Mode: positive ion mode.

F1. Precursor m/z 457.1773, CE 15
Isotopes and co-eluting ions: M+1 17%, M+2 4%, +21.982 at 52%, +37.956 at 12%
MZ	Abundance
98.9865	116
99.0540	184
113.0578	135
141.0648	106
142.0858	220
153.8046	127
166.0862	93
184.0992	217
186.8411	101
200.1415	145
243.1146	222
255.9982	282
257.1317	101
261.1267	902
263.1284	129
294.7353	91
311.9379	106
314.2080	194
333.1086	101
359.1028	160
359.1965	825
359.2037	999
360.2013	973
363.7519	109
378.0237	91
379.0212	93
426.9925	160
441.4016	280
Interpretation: Ion formula probably C17H34N2O8PS+. Elutes at 8.3 min.

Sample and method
MS platform: Waters SYNAPT G2-S
